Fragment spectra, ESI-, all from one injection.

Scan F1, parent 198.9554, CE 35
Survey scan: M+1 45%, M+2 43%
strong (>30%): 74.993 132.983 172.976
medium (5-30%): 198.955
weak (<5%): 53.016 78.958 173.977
Likely inorganic or metal-containing ion. RT = 11.4 min

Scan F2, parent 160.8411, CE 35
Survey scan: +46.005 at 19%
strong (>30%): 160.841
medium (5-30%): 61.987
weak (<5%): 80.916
Likely inorganic or metal-containing ion. RT = 10.6 min

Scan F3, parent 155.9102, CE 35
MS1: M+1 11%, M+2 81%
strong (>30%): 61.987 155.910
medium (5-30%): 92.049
Likely inorganic or metal-containing ion. RT = 10.6 min

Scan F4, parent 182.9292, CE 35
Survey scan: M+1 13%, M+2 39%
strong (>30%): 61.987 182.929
Likely inorganic or metal-containing ion. A better scan would help confirm this. RT = 10.9 min

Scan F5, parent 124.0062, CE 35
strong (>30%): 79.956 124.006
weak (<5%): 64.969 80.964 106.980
Likely inorganic or metal-containing ion. RT = 11.3 min

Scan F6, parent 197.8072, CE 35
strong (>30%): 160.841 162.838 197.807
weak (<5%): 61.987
Likely inorganic or metal-containing ion. A better scan would help confirm this. RT = 11.0 min

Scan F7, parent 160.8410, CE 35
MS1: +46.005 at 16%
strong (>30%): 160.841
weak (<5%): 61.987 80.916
Likely inorganic or metal-containing ion. A better scan would help confirm this. RT = 11.0 min

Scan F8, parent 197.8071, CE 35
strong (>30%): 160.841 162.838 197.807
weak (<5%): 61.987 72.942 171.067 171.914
Likely inorganic or metal-containing ion. RT = 10.5 min

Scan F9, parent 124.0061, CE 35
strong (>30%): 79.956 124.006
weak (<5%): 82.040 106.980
Likely inorganic or metal-containing ion. RT = 11.1 min

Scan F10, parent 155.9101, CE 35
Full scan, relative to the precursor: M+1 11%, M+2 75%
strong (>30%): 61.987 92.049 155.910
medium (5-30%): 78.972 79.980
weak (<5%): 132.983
Likely inorganic or metal-containing ion. RT = 11.2 min

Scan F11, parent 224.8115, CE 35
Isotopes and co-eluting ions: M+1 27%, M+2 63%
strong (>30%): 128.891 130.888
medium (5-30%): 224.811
Likely inorganic or metal-containing ion. RT = 10.7 min

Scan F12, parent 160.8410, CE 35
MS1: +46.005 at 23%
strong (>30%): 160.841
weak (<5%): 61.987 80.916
Likely inorganic or metal-containing ion. RT = 10.8 min

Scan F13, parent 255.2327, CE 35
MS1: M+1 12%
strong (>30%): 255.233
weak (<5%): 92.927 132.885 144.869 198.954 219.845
Best ion formula, uncertain: C16H31O2-. RT = 10.8 min

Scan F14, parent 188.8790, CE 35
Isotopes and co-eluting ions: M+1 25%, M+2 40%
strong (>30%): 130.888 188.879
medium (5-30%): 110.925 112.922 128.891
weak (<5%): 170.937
Likely inorganic or metal-containing ion. RT = 11.0 min

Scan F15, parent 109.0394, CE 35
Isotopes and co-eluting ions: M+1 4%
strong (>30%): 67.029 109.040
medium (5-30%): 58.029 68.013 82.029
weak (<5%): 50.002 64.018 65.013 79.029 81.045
Neutral losses: HCN to 82.029, C2H2O to 67.029. RT = 11.3 min

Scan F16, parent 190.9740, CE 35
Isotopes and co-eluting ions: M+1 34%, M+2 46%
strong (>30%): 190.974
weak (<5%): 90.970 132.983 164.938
Likely inorganic or metal-containing ion. RT = 11.3 min

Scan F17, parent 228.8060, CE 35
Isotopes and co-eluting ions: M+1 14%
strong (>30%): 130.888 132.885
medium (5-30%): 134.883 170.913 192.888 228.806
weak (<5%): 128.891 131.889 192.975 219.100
Likely inorganic or metal-containing ion. RT = 10.6 min

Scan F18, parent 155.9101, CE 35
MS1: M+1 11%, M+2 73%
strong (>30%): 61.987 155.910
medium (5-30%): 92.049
Likely inorganic or metal-containing ion. RT = 10.8 min

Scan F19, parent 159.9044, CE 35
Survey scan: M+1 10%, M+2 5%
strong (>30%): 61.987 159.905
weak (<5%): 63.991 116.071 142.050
Likely inorganic or metal-containing ion. RT = 11.1 min

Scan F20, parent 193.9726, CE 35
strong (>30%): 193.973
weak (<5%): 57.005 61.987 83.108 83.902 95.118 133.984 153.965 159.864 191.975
Likely inorganic or metal-containing ion. RT = 11.5 min

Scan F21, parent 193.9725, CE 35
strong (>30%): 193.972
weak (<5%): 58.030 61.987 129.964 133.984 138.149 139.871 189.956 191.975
Likely inorganic or metal-containing ion. RT = 11.3 min

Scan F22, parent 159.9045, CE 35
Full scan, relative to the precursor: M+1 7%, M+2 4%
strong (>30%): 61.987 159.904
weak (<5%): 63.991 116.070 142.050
Likely inorganic or metal-containing ion. RT = 10.7 min

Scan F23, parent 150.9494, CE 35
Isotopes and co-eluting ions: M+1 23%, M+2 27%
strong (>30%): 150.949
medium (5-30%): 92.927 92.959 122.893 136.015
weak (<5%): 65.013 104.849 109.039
Likely inorganic or metal-containing ion. RT = 10.5 min

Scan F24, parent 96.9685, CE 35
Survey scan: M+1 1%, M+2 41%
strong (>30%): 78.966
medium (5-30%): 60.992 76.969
Likely inorganic or metal-containing ion. RT = 11.3 min

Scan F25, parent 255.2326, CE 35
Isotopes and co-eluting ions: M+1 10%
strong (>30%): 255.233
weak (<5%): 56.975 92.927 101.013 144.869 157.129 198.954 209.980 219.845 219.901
Best ion formula, uncertain: C16H31O2-. RT = 10.6 min

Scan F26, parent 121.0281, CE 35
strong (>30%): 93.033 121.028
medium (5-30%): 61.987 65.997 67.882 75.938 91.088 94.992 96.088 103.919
Neutral losses: CO to 93.033. RT = 11.5 min

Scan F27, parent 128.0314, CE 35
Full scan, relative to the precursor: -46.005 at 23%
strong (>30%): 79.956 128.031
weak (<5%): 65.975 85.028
Likely inorganic or metal-containing ion. RT = 11.4 min

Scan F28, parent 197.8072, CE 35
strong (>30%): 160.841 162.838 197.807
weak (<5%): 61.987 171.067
Likely inorganic or metal-containing ion. A better scan would help confirm this. RT = 10.7 min

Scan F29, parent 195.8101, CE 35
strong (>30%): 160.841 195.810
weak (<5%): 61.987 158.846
Likely inorganic or metal-containing ion. A better scan would help confirm this. RT = 11.0 min

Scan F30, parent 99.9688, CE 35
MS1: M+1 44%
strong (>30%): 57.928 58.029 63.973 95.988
Likely inorganic or metal-containing ion. RT = 10.9 min

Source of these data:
MS platform: Q Exactive
Preparation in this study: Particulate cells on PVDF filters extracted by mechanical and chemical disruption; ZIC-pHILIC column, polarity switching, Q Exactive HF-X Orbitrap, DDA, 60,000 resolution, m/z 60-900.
Run details: treatment: 13C7,15N-labelled homarine; material: marine particulate matter on filter; method: HILIC negative mode DDA; time: 0 hours; dose: 90 nM; setting: Puget Sound seawater, 8 m depth, summer; latitude and longitude as deposited: 48.15 N, 123.01 W
Dataset: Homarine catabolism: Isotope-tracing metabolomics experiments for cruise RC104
